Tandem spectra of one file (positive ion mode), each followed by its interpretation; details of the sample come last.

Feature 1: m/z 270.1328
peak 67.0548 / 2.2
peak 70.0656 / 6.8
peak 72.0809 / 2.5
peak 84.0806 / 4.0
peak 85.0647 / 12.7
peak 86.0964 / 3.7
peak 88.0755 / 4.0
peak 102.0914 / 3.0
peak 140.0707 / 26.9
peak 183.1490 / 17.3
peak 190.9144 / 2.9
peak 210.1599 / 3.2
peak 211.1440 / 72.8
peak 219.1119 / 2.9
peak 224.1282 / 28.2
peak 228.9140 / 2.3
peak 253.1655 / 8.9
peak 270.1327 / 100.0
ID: Composition C13H20NO5+; not identified further. This scan alone may not settle the call. Eluted at 0.8 min.

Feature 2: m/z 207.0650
peak 56.9652 / 3.0
peak 84.9597 / 100.0
peak 91.0542 / 23.6 C7H7+
peak 102.9701 / 18.1
peak 119.0491 / 55.7 C8H7O+ (C3H4O3 lost)
peak 120.9807 / 5.0
peak 125.9861 / 18.0
peak 143.9967 / 33.9
peak 145.0282 / 2.6
peak 147.0439 / 50.2 C9H7O2+ (C2H4O2 lost)
peak 157.0396 / 5.5
peak 162.0073 / 3.7
peak 175.0388 / 80.0 C10H7O3+ (CH4O lost)
peak 176.0423 / 3.3
peak 177.0547 / 6.8 C10H9O3+ (CH2O lost)
peak 179.0703 / 3.3
peak 184.9691 / 2.3
peak 207.0650 / 23.1 precursor
ID: Composition C11H11O4+; not identified further. Likely class: Cinnamic acids and derivatives. May be an in-source fragment. Eluted at 4.0 min.

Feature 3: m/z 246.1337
peak 70.0654 / 17.0 C4H8N+
peak 72.0810 / 18.6 C4H10N+
peak 84.0445 / 7.9 C4H6NO+
peak 84.0809 / 19.4 C5H10N+
peak 86.0965 / 73.9 C5H12N+
peak 87.0315 / 7.6
peak 88.0392 / 6.5 C3H6NO2+
peak 102.0549 / 7.9 C4H8NO2+
peak 118.0862 / 7.9 C5H12NO2+
peak 129.1019 / 11.2
peak 131.0577 / 24.9
peak 132.0656 / 35.0 C5H10NO3+
peak 182.1172 / 23.2 C10H16NO2+ (CH2O2 + H2O lost)
peak 183.1124 / 12.6
peak 200.1280 / 100.0 C10H18NO3+ (CH2O2 lost)
peak 218.1391 / 12.1 C10H20NO4+ (CO lost)
peak 228.1212 / 37.4
peak 246.1331 / 28.8 precursor
ID: Ion C11H20NO5+, likely [M+H]+ of C11H19NO5; structure open. Likely class: Carboxylic acids and derivatives. Eluted at 0.4 min.
Chance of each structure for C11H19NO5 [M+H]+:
  11% CC(C)CC(C(=O)O)N1CC(O)CC1C(=O)O
  89% not listed

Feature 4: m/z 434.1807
peak 69.0433 / 4.4
peak 70.0654 / 10.8
peak 84.0441 / 5.9
peak 84.0805 / 6.1
peak 86.0961 / 5.2
peak 90.9769 / 5.3
peak 107.0491 / 100.0 C7H7O+
peak 125.0598 / 5.5 C7H9O2+
peak 173.0596 / 6.0 C11H9O2+
peak 177.0536 / 5.0 C10H9O3+
peak 181.0496 / 8.4 C9H9O4+
peak 203.0695 / 17.6 C12H11O3+
peak 215.0700 / 5.7 C13H11O3+
peak 227.0702 / 9.2 C14H11O3+
peak 321.1120 / 12.7 C20H17O4+
peak 355.7669 / 5.8
ID: Ion C22H28NO8+, likely [M+NH4]+ of C22H24O8; structure open. This scan alone may not settle the call. Eluted at 3.6 min.

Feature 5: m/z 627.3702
peak 70.0653 / 31.2 C4H8N+
peak 72.0810 / 100.0 C4H10N+
peak 77.9448 / 2.8
peak 84.0808 / 3.8
peak 86.0965 / 23.4 C5H12N+
peak 93.0059 / 3.3
peak 120.0801 / 3.8
peak 136.0753 / 3.3
peak 147.0775 / 3.2
peak 169.1341 / 5.1 C9H17N2O+
peak 171.1491 / 13.1 C9H19N2O+
peak 181.0972 / 4.1 C9H13N2O2+
peak 209.0925 / 16.3 C10H13N2O3+
peak 280.1664 / 15.5 C14H22N3O3+
peak 379.2337 / 15.4
peak 407.2275 / 5.9
peak 478.2659 / 4.1 C23H36N5O6+
peak 621.4404 / 4.1
ID: Ion C29H51N6O9+, likely [M+H]+ of C29H50N6O9; structure open. Eluted at 3.1 min.
Chance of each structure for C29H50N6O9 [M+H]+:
  12% CC(C)CC(NC(=O)C(C)NC(=O)C(NC(=O)C(NC(=O)C1CCCN1C(=O)C(N)CCC(=O)O)C(C)C)C(C)C)C(=O)O (in silico)
  88% not listed

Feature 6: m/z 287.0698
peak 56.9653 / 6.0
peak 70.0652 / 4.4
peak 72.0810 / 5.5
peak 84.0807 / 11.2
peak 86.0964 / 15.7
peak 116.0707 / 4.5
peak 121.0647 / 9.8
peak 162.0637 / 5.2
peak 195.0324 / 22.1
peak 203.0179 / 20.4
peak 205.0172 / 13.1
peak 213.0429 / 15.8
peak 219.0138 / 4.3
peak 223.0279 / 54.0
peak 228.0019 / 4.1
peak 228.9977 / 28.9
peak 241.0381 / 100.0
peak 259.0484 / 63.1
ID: By mass alone: 121.0647 C8H9O+, 86.0964 C5H12N+, 84.0807 C5H10N+, 72.0810 C4H10N+. Possible markers: 86.0964 (leucine or isoleucine immonium). Eluted at 2.6 min.

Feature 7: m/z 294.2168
peak 70.0654 / 18.2 C4H8N+
peak 72.0810 / 53.8 C4H10N+
peak 84.0808 / 90.4 C5H10N+
peak 86.0964 / 18.8 C5H12N+
peak 88.0392 / 14.5 C3H6NO2+
peak 107.0490 / 12.6 C7H7O+
peak 120.0807 / 37.2 C8H10N+
peak 129.1022 / 18.9 C6H13N2O+
peak 130.0499 / 15.3
peak 130.0861 / 14.3 C6H12NO2+
peak 147.0764 / 26.5
peak 206.1176 / 100.0 C12H16NO2+ (C4H12N2 lost)
peak 223.1433 / 13.4 C12H19N2O2+ (C4H9N lost)
peak 230.1384 / 19.9
peak 258.1331 / 17.8
peak 276.1440 / 37.7
peak 277.1908 / 32.8 C16H25N2O2+ (NH3 lost)
peak 294.2172 / 41.7 precursor
ID: Composition C16H28N3O2+; not identified further. This scan alone may not settle the call. Eluted at 0.4 min.

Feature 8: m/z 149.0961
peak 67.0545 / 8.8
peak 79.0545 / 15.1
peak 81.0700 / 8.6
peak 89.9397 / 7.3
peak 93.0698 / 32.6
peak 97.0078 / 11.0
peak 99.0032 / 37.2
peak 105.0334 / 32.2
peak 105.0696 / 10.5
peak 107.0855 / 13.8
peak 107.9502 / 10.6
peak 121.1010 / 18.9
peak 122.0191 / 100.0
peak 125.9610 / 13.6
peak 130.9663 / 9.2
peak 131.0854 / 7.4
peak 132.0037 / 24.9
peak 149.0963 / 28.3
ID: Composition C10H13O+; not identified further. Eluted at 2.7 min.

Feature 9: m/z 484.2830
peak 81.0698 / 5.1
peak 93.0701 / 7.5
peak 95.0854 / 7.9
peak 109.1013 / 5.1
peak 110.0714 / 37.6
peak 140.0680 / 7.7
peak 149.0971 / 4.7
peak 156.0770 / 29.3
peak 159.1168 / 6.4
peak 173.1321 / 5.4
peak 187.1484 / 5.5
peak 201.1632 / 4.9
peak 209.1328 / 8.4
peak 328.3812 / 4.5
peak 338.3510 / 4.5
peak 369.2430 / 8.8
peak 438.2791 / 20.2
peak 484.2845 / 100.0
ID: Mass differences fit CH2O2 to 438.2791. By mass alone: 173.1321 C13H17+, 159.1168 C12H15+, 109.1013 C8H13+, 95.0854 C7H11+, 93.0701 C7H9+, 81.0698 C6H9+. Eluted at 4.0 min.

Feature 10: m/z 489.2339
peak 70.0654 / 77.8 C4H8N+
peak 72.0810 / 11.3 C4H10N+
peak 84.0444 / 6.7 C4H6NO+
peak 84.0809 / 19.8 C5H10N+
peak 86.0965 / 100.0 C5H12N+
peak 87.0996 / 6.9
peak 101.0708 / 20.2 C4H9N2O+
peak 102.0549 / 6.9 C4H8NO2+
peak 110.0715 / 5.6 C5H8N3+
peak 113.0711 / 9.1 C5H9N2O+
peak 116.0705 / 20.2 C5H10NO2+
peak 120.0809 / 6.1 C8H10N+
peak 129.1017 / 7.2 C6H13N2O+
peak 140.0684 / 6.2
peak 183.1122 / 9.4 C9H15N2O2+
peak 201.1231 / 5.5 C9H17N2O3+
peak 225.2586 / 6.2
peak 489.2339 / 33.8 precursor
ID: Tentative composition C24H33N4O7+. Another ion of the same compound would help confirm this. Eluted at 2.9 min.

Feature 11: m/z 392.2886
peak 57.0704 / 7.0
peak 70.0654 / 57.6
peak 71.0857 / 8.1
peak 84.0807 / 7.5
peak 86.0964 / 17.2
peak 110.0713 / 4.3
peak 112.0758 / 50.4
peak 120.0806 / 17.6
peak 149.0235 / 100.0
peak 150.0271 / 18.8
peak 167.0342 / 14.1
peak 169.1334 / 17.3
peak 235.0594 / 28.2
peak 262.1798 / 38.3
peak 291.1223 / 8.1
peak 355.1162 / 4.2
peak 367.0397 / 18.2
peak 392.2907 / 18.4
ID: By mass alone: 169.1334 C9H17N2O+, 120.0806 C8H10N+, 112.0758 C6H10NO+, 86.0964 C5H12N+, 84.0807 C5H10N+, 71.0857 C5H11+, 70.0654 C4H8N+, 57.0704 C4H9+. Possible markers: 120.0806 (phenylalanine immonium), 86.0964 (leucine or isoleucine immonium), 70.0654 (proline immonium). Eluted at 3.6 min.

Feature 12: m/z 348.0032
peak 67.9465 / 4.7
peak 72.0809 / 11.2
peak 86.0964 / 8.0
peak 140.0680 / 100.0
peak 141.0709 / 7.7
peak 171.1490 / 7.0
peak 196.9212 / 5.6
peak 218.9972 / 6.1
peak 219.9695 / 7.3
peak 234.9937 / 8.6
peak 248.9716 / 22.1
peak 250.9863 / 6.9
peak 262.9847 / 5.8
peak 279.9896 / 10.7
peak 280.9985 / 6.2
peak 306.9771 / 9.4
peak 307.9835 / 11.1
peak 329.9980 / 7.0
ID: By mass alone: 86.0964 C5H12N+, 72.0809 C4H10N+. Eluted at 1.6 min.

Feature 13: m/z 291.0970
peak 70.0654 / 11.2 C4H8N+
peak 84.0807 / 18.1 C5H10N+
peak 87.0440 / 5.3 C4H7O2+
peak 107.0489 / 19.3 C7H7O+
peak 130.0651 / 82.4 C9H8N+
peak 132.0806 / 5.9 C9H10N+
peak 146.0600 / 14.9 C9H8NO+
peak 159.0915 / 75.7 C10H11N2+
peak 170.0598 / 23.6 C11H8NO+
peak 184.0757 / 25.2 C12H10NO+
peak 185.0709 / 23.8 C11H9N2O+
peak 188.0705 / 50.8 C11H10NO2+
peak 200.0700 / 13.6 C12H10NO2+ (C2H5NO3 lost)
peak 201.1024 / 21.1 C12H13N2O+ (C2H2O4 lost)
peak 227.0815 / 67.4 C13H11N2O2+ (CH2O2 + H2O lost)
peak 245.0916 / 100.0 C13H13N2O3+ (CH2O2 lost)
peak 273.0858 / 6.6 C14H13N2O4+ (H2O lost)
peak 274.1066 / 18.2
ID: Tentatively Malonyltryptophan, O=C(O)CC(=O)NC(Cc1c[nH]c2ccccc12)C(=O)O (C14H14N2O5, [M+H]+). Likely class: Carboxylic acids and derivatives. Eluted at 2.9 min.
Chance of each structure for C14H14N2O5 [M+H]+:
  66% Malonyltryptophan, O=C(O)CC(=O)NC(Cc1c[nH]c2ccccc12)C(=O)O
  34% not listed

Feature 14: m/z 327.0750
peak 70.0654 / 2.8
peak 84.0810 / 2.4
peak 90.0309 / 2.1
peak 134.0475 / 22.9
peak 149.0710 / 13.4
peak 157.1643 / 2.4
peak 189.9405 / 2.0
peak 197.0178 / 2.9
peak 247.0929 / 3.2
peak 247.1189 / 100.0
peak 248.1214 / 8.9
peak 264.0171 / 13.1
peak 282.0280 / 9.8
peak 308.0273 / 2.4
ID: Mass differences fit SO3 to 247.1189. Formula candidates: C12H15N4O5S+ (score 0.38, explains 56%). Eluted at 1.5 min.

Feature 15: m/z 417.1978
peak 70.0656 / 3.5
peak 72.0811 / 7.8 C4H10N+
peak 84.0808 / 5.8 C5H10N+
peak 86.0601 / 15.5 C4H8NO+
peak 86.0965 / 100.0 C5H12N+
peak 132.0654 / 59.2 C5H10NO3+
peak 145.0603 / 4.0 C5H9N2O3+
peak 183.2105 / 3.5
peak 258.1448 / 7.8 C11H20N3O4+
peak 277.3398 / 3.7
ID: Ion C17H29N4O8+, likely [M+H]+ of C17H28N4O8; structure open. Eluted at 1.0 min.

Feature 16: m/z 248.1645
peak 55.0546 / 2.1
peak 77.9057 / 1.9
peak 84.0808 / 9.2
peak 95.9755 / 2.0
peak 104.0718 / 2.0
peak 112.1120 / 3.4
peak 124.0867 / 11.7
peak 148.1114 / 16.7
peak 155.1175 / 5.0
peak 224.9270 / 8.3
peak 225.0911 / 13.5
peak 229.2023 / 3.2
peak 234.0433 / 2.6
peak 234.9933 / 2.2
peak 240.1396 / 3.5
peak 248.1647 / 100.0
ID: Composition C15H22NO2+; not identified further. This scan alone may not settle the call. Eluted at 2.4 min.

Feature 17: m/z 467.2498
peak 55.9530 / 1.8
peak 70.0655 / 15.4 C4H8N+
peak 72.0810 / 5.7 C4H10N+
peak 72.9536 / 2.5
peak 84.0810 / 10.3 C5H10N+
peak 86.0965 / 5.4 C5H12N+
peak 102.0549 / 2.9 C4H8NO2+
peak 116.0707 / 5.1 C5H10NO2+
peak 120.0801 / 3.1 C8H10N+
peak 129.1016 / 2.5 C6H13N2O+
peak 143.1169 / 2.5 C7H15N2O+
peak 191.1178 / 4.9 C11H15N2O+
peak 318.2158 / 4.8
peak 320.1957 / 3.9 C17H26N3O3+
peak 356.1226 / 3.7
peak 362.2078 / 13.6 C19H28N3O4+
peak 425.2369 / 3.3
peak 467.2501 / 100.0 precursor
ID: Ion C22H35N4O7+, likely [M+H]+ of C22H34N4O7; structure open. Likely class: Carboxylic acids and derivatives. This scan alone may not settle the call. Eluted at 2.3 min.
Chance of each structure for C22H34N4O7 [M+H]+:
  22% CC(=O)NC(CCCCN=c1ccn(CCCCC(NC(C)=O)C(=O)O)c(C)c1O)C(=O)O
  78% not listed

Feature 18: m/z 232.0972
peak 56.0499 / 7.4 C3H6N+
peak 74.0602 / 100.0 C3H8NO+
peak 84.0443 / 4.0 C4H6NO+
peak 84.0809 / 12.0 C5H10N+
peak 85.0285 / 11.4 C4H5O2+
peak 86.0965 / 25.7
peak 91.0541 / 4.0
peak 96.0444 / 32.1 C5H6NO+
peak 101.0705 / 4.2
peak 114.0665 / 4.6
peak 119.0487 / 4.6 C8H7O+
peak 126.0914 / 14.0
peak 132.1019 / 35.0
peak 137.0597 / 58.5 C8H9O2+ (C5H5NO lost)
peak 186.9674 / 6.7
peak 187.1440 / 32.5
peak 215.1383 / 6.2
peak 232.0966 / 18.2 precursor
ID: Ion C13H14NO3+, likely [M]+ of C13H14NO3; structure open. Eluted at 0.5 min.
Chance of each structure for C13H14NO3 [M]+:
  15% Oc1ccc[n+](CCc2ccc(O)c(O)c2)c1 (in silico)
  85% not listed

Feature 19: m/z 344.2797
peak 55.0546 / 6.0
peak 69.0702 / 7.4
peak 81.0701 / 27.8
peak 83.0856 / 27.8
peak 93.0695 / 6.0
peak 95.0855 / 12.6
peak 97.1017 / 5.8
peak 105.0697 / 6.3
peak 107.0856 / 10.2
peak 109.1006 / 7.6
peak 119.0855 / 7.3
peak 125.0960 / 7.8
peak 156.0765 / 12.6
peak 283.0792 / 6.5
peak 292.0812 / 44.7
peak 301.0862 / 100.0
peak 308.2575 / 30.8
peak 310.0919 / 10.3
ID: Tentative composition C19H38NO4+. Some main peaks are unassigned, so the spectrum may be mixed. Eluted at 4.3 min.

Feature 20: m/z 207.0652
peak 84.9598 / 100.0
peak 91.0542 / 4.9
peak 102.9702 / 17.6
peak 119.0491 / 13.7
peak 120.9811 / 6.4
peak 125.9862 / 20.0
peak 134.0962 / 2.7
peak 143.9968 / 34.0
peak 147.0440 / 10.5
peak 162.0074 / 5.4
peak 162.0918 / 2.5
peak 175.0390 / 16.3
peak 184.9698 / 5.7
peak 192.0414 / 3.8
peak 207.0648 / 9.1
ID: Likely calcium adduct ion: CaC5H15N2O4+. Eluted at 3.0 min.

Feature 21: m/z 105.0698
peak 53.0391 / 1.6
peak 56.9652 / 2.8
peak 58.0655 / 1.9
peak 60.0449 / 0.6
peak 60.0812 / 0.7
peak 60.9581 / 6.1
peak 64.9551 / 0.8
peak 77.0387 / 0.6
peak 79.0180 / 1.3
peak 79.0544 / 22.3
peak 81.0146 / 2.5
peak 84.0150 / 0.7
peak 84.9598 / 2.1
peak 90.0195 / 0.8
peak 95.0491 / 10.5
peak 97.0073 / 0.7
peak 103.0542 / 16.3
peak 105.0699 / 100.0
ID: Composition C8H9+; not identified further. Eluted at 0.7 min.

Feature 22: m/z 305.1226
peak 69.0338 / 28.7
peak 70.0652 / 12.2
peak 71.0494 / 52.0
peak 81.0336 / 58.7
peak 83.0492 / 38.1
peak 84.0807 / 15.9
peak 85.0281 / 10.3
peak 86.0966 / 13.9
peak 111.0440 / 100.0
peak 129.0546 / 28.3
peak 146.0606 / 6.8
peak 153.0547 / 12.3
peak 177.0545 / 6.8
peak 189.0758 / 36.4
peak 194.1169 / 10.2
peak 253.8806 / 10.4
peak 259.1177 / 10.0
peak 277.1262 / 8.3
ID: By mass alone: 153.0547 C8H9O3+, 129.0546 C6H9O3+, 111.0440 C6H7O2+, 86.0966 C5H12N+, 85.0281 C4H5O2+, 84.0807 C5H10N+, 83.0492 C5H7O+, 81.0336 C5H5O+, 71.0494 C4H7O+, 70.0652 C4H8N+, 69.0338 C4H5O+. Possible markers: 84.0807 (lysine or pipecolate immonium). Eluted at 2.0 min.

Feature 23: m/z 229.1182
peak 70.0654 / 62.1 C4H8N+
peak 72.0810 / 22.4 C4H10N+
peak 84.0444 / 13.3 C4H6NO+
peak 84.0808 / 28.0 C5H10N+
peak 86.0601 / 15.4 C4H8NO+
peak 97.0283 / 16.1 C5H5O2+
peak 100.0756 / 100.0 C5H10NO+
peak 112.0505 / 91.2
peak 114.0662 / 72.6
peak 116.0706 / 18.7
peak 125.0710 / 13.8 C6H9N2O+
peak 142.0862 / 59.2 C7H12NO2+ (C3H5NO2 lost)
peak 164.0702 / 13.3 C9H10NO2+ (CH7NO2 lost)
peak 183.1126 / 17.3 C9H15N2O2+ (CH2O2 lost)
peak 184.1086 / 18.7
peak 194.0811 / 14.9 C10H12NO3+ (H2O + NH3 lost)
peak 211.1070 / 23.2 C10H15N2O3+ (H2O lost)
peak 229.1198 / 42.1 precursor
ID: Ion C10H17N2O4+, likely [M+H]+ of C10H16N2O4; structure open. Eluted at 0.3 min.

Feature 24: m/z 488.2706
peak 70.0654 / 33.8 C4H8N+
peak 72.0810 / 100.0 C4H10N+
peak 84.0809 / 12.2 C5H10N+
peak 86.0965 / 13.3 C5H12N+
peak 116.0696 / 5.8
peak 117.1021 / 34.9 C5H13N2O+
peak 126.9513 / 5.6
peak 165.1326 / 5.6
peak 194.0824 / 6.1
peak 197.1278 / 6.5 C10H17N2O2+
peak 211.1082 / 10.9 C10H15N2O3+
peak 228.1343 / 36.2 C10H18N3O3+
peak 229.1542 / 12.4 C11H21N2O3+
peak 243.1329 / 9.2 C11H19N2O4+
peak 361.1034 / 6.1
peak 370.6549 / 5.6
peak 377.2216 / 6.3
peak 401.4602 / 5.6
ID: Ion C21H38N5O8+, likely [M+H]+ of C21H37N5O8; structure open. Eluted at 2.1 min.
Chance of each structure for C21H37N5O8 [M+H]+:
  9% CC(C)CC(NC(=O)C(CCC(=O)O)NC(=O)C(CCC(N)=O)NC(=O)C(N)C(C)C)C(=O)O (in silico)
  4% CCC(C)C(NC(=O)C(CCC(=O)O)NC(=O)C(CCC(N)=O)NC(=O)C(N)C(C)C)C(=O)O (in silico)
  87% not listed

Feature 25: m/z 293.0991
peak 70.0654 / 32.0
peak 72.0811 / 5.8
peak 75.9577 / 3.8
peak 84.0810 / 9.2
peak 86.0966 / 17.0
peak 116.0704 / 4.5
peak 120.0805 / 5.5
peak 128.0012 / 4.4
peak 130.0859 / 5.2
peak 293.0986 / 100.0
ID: By mass alone: 120.0805 C8H10N+, 116.0704 C5H10NO2+, 86.0966 C5H12N+, 84.0810 C5H10N+, 72.0811 C4H10N+, 70.0654 C4H8N+. Possible markers: 120.0805 (phenylalanine immonium), 86.0966 (leucine or isoleucine immonium), 84.0810 (lysine or pipecolate immonium). Eluted at 2.5 min.

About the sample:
Sample origin: Mus musculus
MS platform: Q Exactive
Preparation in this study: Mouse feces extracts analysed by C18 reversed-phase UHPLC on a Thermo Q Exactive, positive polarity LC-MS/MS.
Genotype: Fpr1 knockout
Material: feces
Medium: normal chow diet
Study: SEED - Fpr1
Repository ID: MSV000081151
